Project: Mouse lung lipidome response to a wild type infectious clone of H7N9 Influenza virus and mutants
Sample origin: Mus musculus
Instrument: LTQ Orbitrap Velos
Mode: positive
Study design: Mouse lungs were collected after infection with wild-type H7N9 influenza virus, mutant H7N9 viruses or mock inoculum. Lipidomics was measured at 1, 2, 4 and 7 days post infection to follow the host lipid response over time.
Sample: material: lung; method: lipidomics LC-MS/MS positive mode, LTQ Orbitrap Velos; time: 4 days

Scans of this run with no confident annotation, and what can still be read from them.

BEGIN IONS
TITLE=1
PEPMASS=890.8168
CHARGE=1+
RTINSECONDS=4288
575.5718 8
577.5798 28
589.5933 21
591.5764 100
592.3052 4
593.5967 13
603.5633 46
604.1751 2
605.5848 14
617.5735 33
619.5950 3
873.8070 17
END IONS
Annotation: Tentative composition C56H108NO6+. This scan alone may not settle the call.

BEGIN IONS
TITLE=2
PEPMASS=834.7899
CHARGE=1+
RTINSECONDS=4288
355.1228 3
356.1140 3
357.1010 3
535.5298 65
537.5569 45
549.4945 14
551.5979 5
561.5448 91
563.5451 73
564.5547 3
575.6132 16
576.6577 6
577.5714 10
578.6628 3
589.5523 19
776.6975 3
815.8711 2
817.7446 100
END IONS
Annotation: Tentative composition C53H104NO5+.

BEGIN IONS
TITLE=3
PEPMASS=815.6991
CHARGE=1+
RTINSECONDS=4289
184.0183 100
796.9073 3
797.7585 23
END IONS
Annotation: Tentative composition C47H96N2O6P+. This scan alone may not settle the call.

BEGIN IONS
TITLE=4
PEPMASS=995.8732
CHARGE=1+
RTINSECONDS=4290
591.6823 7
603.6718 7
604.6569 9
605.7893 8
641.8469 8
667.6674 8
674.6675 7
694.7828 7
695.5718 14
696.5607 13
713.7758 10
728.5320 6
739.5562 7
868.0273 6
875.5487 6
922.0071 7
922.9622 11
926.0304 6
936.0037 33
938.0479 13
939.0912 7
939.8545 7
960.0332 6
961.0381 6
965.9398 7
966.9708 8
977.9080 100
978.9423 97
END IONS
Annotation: Tentative composition C63H115N2O6+. This ion alone may not settle the call.

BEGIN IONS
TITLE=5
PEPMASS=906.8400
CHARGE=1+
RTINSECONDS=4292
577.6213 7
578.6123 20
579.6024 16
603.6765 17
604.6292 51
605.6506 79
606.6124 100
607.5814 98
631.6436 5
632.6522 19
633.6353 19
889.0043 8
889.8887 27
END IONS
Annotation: Tentative composition C57H110NO6+. What was isolated is the M+2 isotope of that ion.

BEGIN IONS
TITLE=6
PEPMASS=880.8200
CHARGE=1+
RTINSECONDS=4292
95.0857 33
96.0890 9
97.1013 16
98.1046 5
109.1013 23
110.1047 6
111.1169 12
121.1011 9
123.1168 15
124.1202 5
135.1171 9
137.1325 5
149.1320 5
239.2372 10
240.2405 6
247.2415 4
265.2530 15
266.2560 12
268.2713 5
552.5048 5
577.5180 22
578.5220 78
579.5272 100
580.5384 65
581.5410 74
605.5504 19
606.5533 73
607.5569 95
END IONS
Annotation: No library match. Formula: undetermined. By mass alone: 137.1325 C10H17+, 135.1171 C10H15+, 123.1168 C9H15+, 121.1011 C9H13+, 111.1169 C8H15+, 109.1013 C8H13+, 97.1013 C7H13+, 95.0857 C7H11+.

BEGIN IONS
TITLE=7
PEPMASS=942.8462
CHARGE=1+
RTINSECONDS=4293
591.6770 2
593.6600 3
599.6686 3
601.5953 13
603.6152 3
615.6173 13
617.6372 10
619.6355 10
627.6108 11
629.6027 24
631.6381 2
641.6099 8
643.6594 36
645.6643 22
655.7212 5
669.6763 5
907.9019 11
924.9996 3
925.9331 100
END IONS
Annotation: Tentative composition C60H112NO6+.

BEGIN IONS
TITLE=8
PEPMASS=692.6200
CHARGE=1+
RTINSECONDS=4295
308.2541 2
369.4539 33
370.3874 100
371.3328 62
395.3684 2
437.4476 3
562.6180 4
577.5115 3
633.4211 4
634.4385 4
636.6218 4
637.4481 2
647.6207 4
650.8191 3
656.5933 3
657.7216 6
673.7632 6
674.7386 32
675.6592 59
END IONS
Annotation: Tentative composition C43H82NO5+. Much of the strong signal is not assigned to this ion.
